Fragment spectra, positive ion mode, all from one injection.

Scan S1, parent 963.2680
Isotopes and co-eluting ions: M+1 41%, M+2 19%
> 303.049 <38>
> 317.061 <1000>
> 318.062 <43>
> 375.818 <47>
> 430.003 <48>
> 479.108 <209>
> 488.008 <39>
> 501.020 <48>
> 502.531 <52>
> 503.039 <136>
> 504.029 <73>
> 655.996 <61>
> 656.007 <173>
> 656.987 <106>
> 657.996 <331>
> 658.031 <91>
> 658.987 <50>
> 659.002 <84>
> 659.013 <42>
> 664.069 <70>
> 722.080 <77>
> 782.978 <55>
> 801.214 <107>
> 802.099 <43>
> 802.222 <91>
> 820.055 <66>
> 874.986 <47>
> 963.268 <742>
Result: Ion formula probably C44H51O24+. This scan alone may not settle the call. tR 4.3 min. Collision energy 10.

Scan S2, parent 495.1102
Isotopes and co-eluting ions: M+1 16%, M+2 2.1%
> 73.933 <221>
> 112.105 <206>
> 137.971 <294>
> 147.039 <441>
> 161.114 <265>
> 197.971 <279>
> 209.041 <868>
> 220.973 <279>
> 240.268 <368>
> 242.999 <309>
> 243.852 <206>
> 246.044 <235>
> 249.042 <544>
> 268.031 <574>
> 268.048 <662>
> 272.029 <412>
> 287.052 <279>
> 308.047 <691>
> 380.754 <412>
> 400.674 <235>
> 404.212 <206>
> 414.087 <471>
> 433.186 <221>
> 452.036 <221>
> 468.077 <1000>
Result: Likely multiply charged ion. Another ion of the same compound would help confirm this. Confidence 0.90. tR 4.2 min. Collision energy 10.

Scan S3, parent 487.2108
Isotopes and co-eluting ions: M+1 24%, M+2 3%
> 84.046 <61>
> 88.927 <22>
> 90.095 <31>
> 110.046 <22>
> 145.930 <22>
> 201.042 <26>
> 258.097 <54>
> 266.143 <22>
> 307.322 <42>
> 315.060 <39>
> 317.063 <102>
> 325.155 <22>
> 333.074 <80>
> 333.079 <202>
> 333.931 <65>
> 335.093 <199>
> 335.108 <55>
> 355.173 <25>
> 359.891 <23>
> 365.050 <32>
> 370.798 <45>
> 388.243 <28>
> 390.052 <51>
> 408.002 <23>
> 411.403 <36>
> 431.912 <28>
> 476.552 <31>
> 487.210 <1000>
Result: Ion formula probably C21H36NaO11+. This spectrum alone may not be enough to confirm it. tR 4.3 min. Collision energy 10.

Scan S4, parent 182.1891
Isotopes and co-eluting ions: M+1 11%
> 76.944 <26>
> 77.091 <19>
> 83.085 <133> <C6H11+>
> 96.969 <17>
> 100.112 <108> <C6H14N+>
> 100.956 <23>
> 110.850 <14>
> 113.041 <14>
> 132.904 <19>
> 140.896 <15>
> 141.049 <14>
> 149.906 <13>
> 166.023 <32>
> 182.189 <1000> <C12H24N+ (precursor)>
Result: Ion formula C12H24N+; adduct and structure open. This scan alone may not settle the call. Confidence 0.98. tR 4.5 min. Collision energy 10.

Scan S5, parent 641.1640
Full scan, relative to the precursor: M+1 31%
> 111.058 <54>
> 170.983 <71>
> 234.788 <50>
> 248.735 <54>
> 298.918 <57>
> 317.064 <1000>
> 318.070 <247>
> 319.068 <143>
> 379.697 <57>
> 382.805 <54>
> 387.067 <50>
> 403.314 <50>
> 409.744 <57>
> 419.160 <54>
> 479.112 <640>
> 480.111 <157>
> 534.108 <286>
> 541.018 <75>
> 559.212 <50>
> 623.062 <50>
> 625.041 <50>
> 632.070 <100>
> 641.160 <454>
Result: Ion formula C28H33O17+; adduct and structure open. This scan alone may not settle the call. tR 4.2 min. Collision energy 10.

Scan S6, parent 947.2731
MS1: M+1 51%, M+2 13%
> 213.092 <35>
> 308.001 <34>
> 331.078 <706> <C17H15O7+>
> 332.081 <265>
> 433.002 <26>
> 493.129 <178> <C30H21O7+>
> 493.148 <22>
> 494.129 <66>
> 494.141 <36>
> 502.431 <73>
> 524.564 <22>
> 569.371 <36>
> 613.827 <33>
> 694.547 <40>
> 695.699 <27>
> 695.879 <56>
> 725.004 <27>
> 747.718 <29>
> 753.870 <22>
> 772.152 <66>
> 785.225 <360> <C38H41O18+>
> 786.232 <86>
> 791.296 <31>
> 852.801 <24>
> 905.686 <40>
> 909.854 <29>
> 938.459 <29>
> 947.272 <1000> <C44H51O23+ (precursor)>
Result: Tentatively Malvidin-3-(p-coumaroyl)-rutinoside-5-glucoside, COc1cc(-c2[o+]c3cc(O)cc(OC4OC(CO)C(O)C(O)C4O)c3cc2OC2OC(COC3OC(C)C(OC(=O)C=Cc4ccc(O)cc4)C(O)C3O)C(O)C(O)C2O)cc(OC)c1O or a related isomer (C44H51O23, [M]+). Class: Flavonoids. Confidence 0.51. tR 4.3 min. Collision energy 10.
Structure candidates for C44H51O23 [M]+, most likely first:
  Malvidin-3-(p-coumaroyl)-rutinoside-5-glucoside, COc1cc(-c2[o+]c3cc(O)cc(OC4OC(CO)C(O)C(O)C4O)c3cc2OC2OC(COC3OC(C)C(OC(=O)C=Cc4ccc(O)cc4)C(O)C3O)C(O)C(O)C2O)cc(OC)c1O: 0.40
  COc1cc(-c2[o+]c3cc(O)cc(OC4OC(CO)C(O)C(O)C4O)c3cc2OC2OC(COC3OC(C)C(O)C(O)C3O)C(O)C(OC(=O)C=Cc3ccc(O)cc3)C2O)cc(OC)c1O: 0.12
  none of these: 0.48

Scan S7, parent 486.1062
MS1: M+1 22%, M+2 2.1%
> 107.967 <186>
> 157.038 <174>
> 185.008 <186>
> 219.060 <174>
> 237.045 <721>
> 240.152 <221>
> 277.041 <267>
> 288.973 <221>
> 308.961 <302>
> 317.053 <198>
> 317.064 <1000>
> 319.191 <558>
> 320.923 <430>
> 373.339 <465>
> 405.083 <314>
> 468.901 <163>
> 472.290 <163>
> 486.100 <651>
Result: Likely multiply charged ion. Another ion of the same compound would help confirm this. Confidence 0.90. tR 4.2 min. Collision energy 10.

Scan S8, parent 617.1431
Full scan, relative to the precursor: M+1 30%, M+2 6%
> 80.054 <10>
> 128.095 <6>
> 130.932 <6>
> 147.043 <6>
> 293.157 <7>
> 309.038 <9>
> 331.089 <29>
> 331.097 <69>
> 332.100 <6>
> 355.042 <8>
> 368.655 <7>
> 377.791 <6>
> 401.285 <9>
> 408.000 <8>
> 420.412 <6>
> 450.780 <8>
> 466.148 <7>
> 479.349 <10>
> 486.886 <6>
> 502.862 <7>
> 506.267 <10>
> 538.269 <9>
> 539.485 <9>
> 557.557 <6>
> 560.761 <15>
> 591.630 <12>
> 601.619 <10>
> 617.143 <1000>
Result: Tentatively kaempferol-3-O-rutinoside, CC1OC(OCC2OC(Oc3c(-c4ccc(O)cc4)oc4cc(O)cc(O)c4c3=O)C(O)C(O)C2O)C(O)C(O)C1O or a related isomer (C27H30O15, [M+Na]+). tR 4.5 min. Collision energy 10.

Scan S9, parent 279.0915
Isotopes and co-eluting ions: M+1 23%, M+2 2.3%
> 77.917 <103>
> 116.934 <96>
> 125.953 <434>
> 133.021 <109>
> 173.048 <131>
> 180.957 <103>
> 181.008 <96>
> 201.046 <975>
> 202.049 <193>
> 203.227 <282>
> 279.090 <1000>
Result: [M+H]+ of C18H15OP; best candidate, uncertain: Triphenylphosphine oxide, O=P(c1ccccc1)(c1ccccc1)c1ccccc1. tR 4.4 min. Collision energy 10.

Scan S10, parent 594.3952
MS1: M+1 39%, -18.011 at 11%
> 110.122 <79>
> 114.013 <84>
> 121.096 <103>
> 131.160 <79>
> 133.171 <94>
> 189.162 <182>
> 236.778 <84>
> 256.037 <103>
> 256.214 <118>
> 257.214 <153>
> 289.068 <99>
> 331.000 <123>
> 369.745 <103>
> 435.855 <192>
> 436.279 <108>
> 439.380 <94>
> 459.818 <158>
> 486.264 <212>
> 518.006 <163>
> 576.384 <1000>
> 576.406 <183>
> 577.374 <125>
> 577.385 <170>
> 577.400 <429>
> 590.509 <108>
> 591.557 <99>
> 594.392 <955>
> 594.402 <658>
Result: Ion formula probably C33H56NO8+. tR 4.4 min. Collision energy 10.

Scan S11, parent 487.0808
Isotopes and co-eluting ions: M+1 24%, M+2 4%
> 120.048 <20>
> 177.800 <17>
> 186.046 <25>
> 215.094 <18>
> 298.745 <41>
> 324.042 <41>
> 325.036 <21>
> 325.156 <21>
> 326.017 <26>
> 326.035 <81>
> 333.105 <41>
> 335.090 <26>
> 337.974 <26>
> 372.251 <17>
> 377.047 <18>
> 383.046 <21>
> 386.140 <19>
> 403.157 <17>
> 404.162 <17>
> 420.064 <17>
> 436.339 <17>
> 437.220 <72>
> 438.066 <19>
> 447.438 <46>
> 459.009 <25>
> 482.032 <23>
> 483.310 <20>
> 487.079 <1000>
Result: Ion formula C21H20NaO12+; adduct and structure open. This scan alone may not settle the call. tR 4.4 min. Collision energy 10.

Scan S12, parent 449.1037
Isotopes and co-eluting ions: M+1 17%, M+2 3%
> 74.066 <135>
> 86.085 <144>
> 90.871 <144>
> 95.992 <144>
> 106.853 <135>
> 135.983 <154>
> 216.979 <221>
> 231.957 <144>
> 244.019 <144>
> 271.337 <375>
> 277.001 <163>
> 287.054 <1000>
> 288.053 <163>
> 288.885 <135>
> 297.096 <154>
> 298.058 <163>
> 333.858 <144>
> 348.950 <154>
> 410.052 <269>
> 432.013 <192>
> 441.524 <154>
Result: Ion formula probably C21H21O11+. Some main peaks are unassigned, so the spectrum may be mixed. tR 4.2 min. Collision energy 10.

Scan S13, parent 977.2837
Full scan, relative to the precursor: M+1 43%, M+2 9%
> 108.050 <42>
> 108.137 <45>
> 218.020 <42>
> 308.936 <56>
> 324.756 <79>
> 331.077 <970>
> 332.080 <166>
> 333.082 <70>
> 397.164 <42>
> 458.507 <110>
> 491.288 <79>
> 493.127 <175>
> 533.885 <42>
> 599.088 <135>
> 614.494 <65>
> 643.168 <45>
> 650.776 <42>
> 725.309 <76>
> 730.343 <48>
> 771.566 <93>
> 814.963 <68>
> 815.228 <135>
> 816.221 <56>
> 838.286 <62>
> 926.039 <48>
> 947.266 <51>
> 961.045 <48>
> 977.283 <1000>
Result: Ion formula probably C45H53O24+. This scan alone may not settle the call. tR 4.4 min. Collision energy 10.

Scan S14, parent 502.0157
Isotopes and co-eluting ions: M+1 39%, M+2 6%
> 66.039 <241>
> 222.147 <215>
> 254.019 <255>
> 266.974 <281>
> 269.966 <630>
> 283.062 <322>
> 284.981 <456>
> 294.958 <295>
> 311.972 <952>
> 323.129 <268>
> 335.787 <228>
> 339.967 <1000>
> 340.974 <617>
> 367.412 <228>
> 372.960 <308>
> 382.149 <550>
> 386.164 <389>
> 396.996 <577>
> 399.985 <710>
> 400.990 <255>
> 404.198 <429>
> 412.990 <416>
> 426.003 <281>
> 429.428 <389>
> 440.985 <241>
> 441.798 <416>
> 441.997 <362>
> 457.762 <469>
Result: Precursor loses C2H4O2 to 441.997, C6H10O5 to 339.967. tR 4.5 min. Collision energy 10.

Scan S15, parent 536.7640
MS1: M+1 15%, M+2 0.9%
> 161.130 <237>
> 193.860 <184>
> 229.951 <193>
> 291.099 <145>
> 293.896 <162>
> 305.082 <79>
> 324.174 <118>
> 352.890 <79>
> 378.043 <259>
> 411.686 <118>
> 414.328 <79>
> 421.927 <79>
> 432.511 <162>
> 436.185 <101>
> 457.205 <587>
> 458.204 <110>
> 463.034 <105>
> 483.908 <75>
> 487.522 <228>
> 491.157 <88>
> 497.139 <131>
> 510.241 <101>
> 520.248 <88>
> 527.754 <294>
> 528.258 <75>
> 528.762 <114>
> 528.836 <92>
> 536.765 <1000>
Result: Likely multiply charged ion. Another ion of the same compound would help confirm this. Confidence 0.90. tR 4.4 min. Collision energy 10.

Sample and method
Instrument: Waters SYNAPT G2-S
